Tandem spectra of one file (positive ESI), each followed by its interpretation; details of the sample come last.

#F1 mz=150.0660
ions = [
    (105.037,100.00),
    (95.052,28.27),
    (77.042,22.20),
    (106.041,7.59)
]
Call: Best ion formula, uncertain: C7H8N3O+. A better scan would help confirm this. Some main peaks are unassigned, so the spectrum may be mixed. Eluted at 3.7 min.

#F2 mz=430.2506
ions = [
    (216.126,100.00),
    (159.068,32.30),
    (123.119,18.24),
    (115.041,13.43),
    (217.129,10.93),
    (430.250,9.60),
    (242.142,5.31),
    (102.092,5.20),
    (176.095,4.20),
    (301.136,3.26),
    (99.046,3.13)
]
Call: [M+H]+ of C21H35NO8, probably COC(=O)CCC(=O)OCCN1C(C)(C)CC(OC(=O)CCC(=O)OC)CC1(C)C. Class: Carboxylic acids and derivatives. Estimated probability 0.78. Eluted at 3.4 min.
Assigned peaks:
- 102.092 = C5H12NO+
- 115.041 = C5H7O3+
- 123.119 = C9H15+
- 216.126 = C10H18NO4+
- 242.142 = C12H20NO4+
- 430.250 = precursor
Possible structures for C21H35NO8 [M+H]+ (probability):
- COC(=O)CCC(=O)OCCN1C(C)(C)CC(OC(=O)CCC(=O)OC)CC1(C)C 0.78
- not listed 0.22

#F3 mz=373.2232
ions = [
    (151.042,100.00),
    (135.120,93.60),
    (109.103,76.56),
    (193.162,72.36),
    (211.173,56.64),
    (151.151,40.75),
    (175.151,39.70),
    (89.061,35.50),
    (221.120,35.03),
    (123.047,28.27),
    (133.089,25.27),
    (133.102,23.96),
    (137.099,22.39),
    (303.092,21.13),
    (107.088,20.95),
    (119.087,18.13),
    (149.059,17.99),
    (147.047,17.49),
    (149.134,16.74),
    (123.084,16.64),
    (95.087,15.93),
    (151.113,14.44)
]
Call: The ion is C19H33O7+. A better scan would help confirm this. Some main peaks are unassigned, so the spectrum may be mixed. Eluted at 3.6 min.

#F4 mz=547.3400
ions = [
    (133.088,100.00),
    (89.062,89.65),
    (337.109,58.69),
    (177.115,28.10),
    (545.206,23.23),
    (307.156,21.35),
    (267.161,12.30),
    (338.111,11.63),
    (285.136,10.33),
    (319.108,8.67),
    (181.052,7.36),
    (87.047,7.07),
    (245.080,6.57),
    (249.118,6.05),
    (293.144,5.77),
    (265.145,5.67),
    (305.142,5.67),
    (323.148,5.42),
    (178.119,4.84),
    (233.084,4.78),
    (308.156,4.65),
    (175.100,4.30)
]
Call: Best ion formula, uncertain: C24H51O13+. A better scan would help confirm this. Some main peaks are unassigned, so the spectrum may be mixed. Eluted at 3.3 min.

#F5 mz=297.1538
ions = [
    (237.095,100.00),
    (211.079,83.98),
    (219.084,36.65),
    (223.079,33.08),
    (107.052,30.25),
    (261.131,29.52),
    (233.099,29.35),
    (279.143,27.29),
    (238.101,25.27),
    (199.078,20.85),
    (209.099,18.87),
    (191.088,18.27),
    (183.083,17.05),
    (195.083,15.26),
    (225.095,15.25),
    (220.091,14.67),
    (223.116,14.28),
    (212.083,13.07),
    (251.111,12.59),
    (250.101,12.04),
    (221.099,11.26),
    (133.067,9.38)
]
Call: Reads as metal adduct ion. Estimated probability 0.77. Eluted at 3.6 min.

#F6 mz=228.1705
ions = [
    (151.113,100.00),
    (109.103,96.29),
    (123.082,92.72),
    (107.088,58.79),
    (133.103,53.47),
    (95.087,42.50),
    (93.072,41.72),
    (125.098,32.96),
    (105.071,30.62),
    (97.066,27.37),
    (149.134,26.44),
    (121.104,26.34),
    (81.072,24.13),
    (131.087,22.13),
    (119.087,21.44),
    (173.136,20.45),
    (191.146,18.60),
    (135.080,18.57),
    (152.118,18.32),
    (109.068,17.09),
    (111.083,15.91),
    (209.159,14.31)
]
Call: Ion C13H23O3+, likely [M+H]+ of C13H22O3; structure open. What was isolated is the M+1 isotope of that ion. Estimated probability 0.73. Eluted at 3.4 min.

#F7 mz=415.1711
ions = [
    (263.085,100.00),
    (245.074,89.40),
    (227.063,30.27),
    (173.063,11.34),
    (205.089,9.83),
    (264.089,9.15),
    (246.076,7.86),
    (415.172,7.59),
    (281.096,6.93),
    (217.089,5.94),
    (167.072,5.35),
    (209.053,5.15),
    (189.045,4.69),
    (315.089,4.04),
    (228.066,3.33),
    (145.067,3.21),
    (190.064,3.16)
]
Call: Candidate ion formulas, none certain: C22H27N2O4S+ 0.47. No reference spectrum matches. Eluted at 3.5 min.

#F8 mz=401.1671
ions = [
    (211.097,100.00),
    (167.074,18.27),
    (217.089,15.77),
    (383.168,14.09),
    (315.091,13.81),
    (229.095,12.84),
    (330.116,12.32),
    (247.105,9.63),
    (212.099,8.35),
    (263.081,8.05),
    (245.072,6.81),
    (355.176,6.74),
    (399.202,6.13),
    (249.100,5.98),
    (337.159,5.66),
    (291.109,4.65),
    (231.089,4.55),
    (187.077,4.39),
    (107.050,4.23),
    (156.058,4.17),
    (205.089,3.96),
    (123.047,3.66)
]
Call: Candidate ion formulas, none certain: C20H25N4O3S+ 0.11. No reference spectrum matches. Eluted at 3.5 min.

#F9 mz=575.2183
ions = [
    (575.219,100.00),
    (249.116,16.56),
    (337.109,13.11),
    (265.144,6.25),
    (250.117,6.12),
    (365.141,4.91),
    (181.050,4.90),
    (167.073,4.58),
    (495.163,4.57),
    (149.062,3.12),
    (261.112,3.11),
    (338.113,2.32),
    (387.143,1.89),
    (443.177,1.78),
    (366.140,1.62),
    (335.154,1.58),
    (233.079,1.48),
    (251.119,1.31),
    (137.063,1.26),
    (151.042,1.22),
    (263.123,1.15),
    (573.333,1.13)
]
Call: Likely Lyoniside, COc1cc(C2c3c(cc(OC)c(O)c3OC)CC(CO)C2COC2OCC(O)C(O)C2O)cc(OC)c1O or a close isomer (C27H36O12, [M+Na]+). Estimated probability 0.85. Eluted at 3.3 min.
Assigned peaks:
- 149.062 = C9H9O2+
- 167.073 = C9H11O3+
- 181.050 = C9H9O4+
- 249.116 = C14H17O4+
- 335.154 = C18H23O6+
Possible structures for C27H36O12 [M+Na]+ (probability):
- Lyoniside, COc1cc(C2c3c(cc(OC)c(O)c3OC)CC(CO)C2COC2OCC(O)C(O)C2O)cc(OC)c1O 0.42
- not listed 0.58

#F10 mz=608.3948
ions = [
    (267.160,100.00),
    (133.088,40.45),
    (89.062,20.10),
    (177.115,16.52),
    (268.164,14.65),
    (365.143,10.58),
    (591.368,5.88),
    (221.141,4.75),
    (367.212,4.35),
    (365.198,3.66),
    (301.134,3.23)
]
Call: [M+NH4]+ of C26H54O14, probably HO-PEG13-OH, OCCOCCOCCOCCOCCOCCOCCOCCOCCOCCOCCOCCOCCO. A better scan would help confirm this. Estimated probability 0.79. Eluted at 3.4 min.
Assigned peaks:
- 133.088 = C6H13O3+
- 267.160 = C15H23O4+
Possible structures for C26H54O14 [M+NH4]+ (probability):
- HO-PEG13-OH, OCCOCCOCCOCCOCCOCCOCCOCCOCCOCCOCCOCCOCCO 0.79
- not listed 0.21

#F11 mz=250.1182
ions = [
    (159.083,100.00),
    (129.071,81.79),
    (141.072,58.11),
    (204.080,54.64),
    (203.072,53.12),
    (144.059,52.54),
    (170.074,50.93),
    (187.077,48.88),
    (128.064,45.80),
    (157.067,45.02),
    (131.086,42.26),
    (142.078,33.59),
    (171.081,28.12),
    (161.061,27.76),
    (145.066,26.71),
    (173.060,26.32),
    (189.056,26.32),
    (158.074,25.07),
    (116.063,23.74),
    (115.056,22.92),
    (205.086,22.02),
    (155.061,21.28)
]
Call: Best ion formula, uncertain: C14H17O4+. What was isolated is the M+1 isotope of that ion. Estimated probability 0.88. Eluted at 3.3 min.

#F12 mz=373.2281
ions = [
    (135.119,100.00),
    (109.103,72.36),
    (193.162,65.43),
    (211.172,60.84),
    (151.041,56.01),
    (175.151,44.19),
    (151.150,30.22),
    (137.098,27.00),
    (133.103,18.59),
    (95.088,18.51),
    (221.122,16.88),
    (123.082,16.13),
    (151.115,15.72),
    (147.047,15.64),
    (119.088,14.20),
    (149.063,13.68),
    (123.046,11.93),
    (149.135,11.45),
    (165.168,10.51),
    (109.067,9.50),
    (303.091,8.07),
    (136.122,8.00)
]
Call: The ion is C19H33O7+. A better scan would help confirm this. Some main peaks are unassigned, so the spectrum may be mixed. Eluted at 3.6 min.

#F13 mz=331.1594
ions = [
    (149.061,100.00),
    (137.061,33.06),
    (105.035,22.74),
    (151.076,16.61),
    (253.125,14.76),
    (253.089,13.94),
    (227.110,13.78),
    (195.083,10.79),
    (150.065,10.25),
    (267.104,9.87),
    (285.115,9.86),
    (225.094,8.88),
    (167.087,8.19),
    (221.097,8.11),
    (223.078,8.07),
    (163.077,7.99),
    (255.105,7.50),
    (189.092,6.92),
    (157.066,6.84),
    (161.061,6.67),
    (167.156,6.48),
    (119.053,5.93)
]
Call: Ion C19H23O5+, likely [M+H]+ of C19H22O5; structure open. A better scan would help confirm this. Estimated probability 0.78. Eluted at 3.3 min.
Assigned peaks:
- 105.035 = C7H5O+
- 137.061 = C8H9O2+
- 149.061 = C9H9O2+
- 151.076 = C9H11O2+
- 157.066 = C11H9O+
- 161.061 = C10H9O2+
- 163.077 = C10H11O2+
- 167.087 = C13H11+
- 189.092 = C12H13O2+
- 195.083 = C14H11O+
- 221.097 = C16H13O+
- 225.094 = C15H13O2+
- 227.110 = C15H15O2+
- 253.089 = C16H13O3+ (C3H10O2 lost)
- 253.125 = C17H17O2+ (C2H6O3 lost)
- 255.105 = C16H15O3+ (C3H8O2 lost)
- 267.104 = C17H15O3+ (C2H8O2 lost)
- 285.115 = C17H17O4+ (C2H6O lost)

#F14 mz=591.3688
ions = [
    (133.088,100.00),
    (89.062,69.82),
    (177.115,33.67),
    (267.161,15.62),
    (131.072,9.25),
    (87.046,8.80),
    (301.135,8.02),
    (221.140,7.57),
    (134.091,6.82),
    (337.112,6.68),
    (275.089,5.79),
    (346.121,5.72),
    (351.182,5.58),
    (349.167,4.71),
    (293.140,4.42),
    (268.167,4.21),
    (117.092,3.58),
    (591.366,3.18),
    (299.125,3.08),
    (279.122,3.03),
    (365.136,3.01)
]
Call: By mass alone: 89.062 C4H9O2+, 87.046 C4H7O2+. Commonly read as 89.062 (polyethylene glycol unit), though other structures fit. No formula scored well. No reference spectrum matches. Eluted at 3.4 min.

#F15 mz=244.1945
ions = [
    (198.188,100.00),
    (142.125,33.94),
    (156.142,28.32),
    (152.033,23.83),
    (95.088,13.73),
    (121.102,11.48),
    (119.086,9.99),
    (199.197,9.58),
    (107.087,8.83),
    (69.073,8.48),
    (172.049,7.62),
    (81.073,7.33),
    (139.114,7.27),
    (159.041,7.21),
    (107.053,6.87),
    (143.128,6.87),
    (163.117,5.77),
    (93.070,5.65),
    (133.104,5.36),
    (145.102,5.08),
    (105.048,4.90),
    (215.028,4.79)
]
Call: Best ion formula, uncertain: C13H26NO3+. A better scan would help confirm this. Eluted at 3.6 min.

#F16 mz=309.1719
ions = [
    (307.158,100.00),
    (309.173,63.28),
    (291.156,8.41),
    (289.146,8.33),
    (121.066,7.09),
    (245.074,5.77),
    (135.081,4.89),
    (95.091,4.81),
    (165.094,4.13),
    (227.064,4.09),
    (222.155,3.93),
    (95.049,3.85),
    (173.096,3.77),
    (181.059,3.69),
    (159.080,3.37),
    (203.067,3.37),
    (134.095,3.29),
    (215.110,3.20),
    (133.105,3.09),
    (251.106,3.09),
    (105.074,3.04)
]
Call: Candidate ion formulas, none certain: C14H29O5S+ 0.20. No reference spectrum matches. Eluted at 3.6 min.

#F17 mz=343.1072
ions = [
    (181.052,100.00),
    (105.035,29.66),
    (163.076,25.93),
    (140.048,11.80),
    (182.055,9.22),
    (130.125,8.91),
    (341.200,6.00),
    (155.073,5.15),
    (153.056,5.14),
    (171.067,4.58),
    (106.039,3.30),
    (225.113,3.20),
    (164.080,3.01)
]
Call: [M+H-H2O]+ of C15H20O10; a weak lead is COc1cc(C(=O)OCC2OC(O)C(O)C(O)C2O)cc(OC)c1O or something close to it. Estimated probability 0.51. Eluted at 3.3 min.
Assigned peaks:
- 105.035 = C7H5O+
- 153.056 = C8H9O3+
- 163.076 = C10H11O2+
- 171.067 = C8H11O4+
- 181.052 = C9H9O4+
Possible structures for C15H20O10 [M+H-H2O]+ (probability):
- COc1cc(C(=O)OCC2OC(O)C(O)C(O)C2O)cc(OC)c1O 0.30
- Benzoic acid + 1O, 2MeO, O-Hex, COc1cc(C(=O)OC2OC(CO)C(O)C(O)C2O)cc(OC)c1O 0.08
- COc1cc(C(=O)OC2C(O)OC(CO)C(O)C2O)cc(OC)c1O 0.05
- COc1cc(C(=O)OC2C(O)C(O)OC(CO)C2O)cc(OC)c1O (in silico) 0.04
- not listed 0.53

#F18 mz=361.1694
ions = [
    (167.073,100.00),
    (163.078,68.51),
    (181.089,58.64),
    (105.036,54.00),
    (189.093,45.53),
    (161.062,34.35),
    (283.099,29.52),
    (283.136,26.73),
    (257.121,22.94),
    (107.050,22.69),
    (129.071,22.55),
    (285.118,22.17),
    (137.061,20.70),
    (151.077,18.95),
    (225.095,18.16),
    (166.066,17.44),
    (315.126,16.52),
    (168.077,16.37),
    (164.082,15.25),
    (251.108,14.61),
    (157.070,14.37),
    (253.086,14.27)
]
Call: Best ion formula, uncertain: C20H25O6+. A better scan would help confirm this. Estimated probability 0.77. Eluted at 3.4 min.
Assigned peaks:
- 107.050 = C7H7O+
- 129.071 = C10H9+
- 137.061 = C8H9O2+
- 151.077 = C9H11O2+
- 163.078 = C10H11O2+
- 167.073 = C9H11O3+
- 189.093 = C12H13O2+
- 251.108 = C17H15O2+
- 283.099 = C17H15O4+ (C3H10O2 lost)
- 283.136 = C18H19O3+ (C2H6O3 lost)
- 315.126 = C18H19O5+ (C2H6O lost)

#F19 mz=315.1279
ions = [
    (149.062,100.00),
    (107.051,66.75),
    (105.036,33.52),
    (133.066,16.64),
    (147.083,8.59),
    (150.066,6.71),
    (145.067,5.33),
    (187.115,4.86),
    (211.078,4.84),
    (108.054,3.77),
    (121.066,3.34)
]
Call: [M+H]+ of C18H18O5, probably Diethylene glycol dibenzoate, O=C(OCCOCCOC(=O)c1ccccc1)c1ccccc1. Class: Benzene and substituted derivatives. Estimated probability 0.90. Eluted at 3.6 min.
Assigned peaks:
- 107.051 = C7H7O+
- 133.066 = C9H9O+
- 149.062 = C9H9O2+
- 211.078 = C14H11O2+
Possible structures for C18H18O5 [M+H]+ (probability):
- Diethylene glycol dibenzoate, O=C(OCCOCCOC(=O)c1ccccc1)c1ccccc1 0.90
- not listed 0.10

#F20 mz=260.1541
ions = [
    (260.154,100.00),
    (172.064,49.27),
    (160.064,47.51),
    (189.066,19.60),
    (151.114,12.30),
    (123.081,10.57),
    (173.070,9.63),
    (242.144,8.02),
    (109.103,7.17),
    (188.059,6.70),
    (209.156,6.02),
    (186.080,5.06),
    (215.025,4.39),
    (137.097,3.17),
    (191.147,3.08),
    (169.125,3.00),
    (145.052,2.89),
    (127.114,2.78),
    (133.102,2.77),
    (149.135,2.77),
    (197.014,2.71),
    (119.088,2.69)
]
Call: Tentatively 1,N6-Hydroxy-epoxyoctenal-adenine, CCCCCC(O)c1cnc2c3[nH]cnc3ncn12 (C13H17N5O, [M+H]+). Class: Imidazopyrimidines. Estimated probability 0.70. Eluted at 3.4 min.
Assigned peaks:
- 109.103 = C8H13+
- 119.088 = C9H11+
- 123.081 = C8H11O+
- 133.102 = C10H13+
- 137.097 = C9H13O+
- 145.052 = C7H5N4+
- 173.070 = C10H9N2O+ (C3H9N3 lost)
- 188.059 = C8H6N5O+ (C5H12 lost)
- 260.154 = precursor
Possible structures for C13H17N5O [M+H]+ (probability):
- 1,N6-Hydroxy-epoxyoctenal-adenine, CCCCCC(O)c1cnc2c3[nH]cnc3ncn12 0.70
- not listed 0.30

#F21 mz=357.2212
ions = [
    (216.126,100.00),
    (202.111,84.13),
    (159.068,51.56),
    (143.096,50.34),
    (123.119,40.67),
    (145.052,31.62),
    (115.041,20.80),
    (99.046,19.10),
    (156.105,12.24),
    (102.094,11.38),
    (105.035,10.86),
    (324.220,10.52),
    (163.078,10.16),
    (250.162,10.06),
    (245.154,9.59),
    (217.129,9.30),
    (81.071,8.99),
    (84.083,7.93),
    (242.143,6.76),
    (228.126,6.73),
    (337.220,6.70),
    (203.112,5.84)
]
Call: By mass alone: 123.119 C9H15+, 81.071 C6H9+. No formula scored well. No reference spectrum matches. Eluted at 3.5 min.

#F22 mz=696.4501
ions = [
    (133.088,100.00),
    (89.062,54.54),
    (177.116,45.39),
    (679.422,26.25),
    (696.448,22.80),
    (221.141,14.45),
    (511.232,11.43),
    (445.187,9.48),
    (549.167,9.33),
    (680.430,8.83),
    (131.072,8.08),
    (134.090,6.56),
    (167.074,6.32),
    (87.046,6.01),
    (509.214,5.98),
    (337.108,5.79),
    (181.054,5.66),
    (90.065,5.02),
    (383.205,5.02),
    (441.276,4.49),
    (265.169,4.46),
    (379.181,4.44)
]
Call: Precursor loses NH3 to 679.422. By mass alone: 89.062 C4H9O2+. Commonly read as 89.062 (polyethylene glycol unit), though other structures fit. No formula scored well. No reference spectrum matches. Eluted at 3.6 min.

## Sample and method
Sample origin: Homo sapiens
MS platform: maXis
Preparation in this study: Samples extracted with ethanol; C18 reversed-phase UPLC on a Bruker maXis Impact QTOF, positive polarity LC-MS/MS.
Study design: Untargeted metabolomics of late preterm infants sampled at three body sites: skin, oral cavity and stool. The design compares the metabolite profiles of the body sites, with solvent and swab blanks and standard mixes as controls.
Method: C18 RP-UPLC maXis Impact positive mode
Clinical group: healthy late preterm infant
Material: feces
Tags: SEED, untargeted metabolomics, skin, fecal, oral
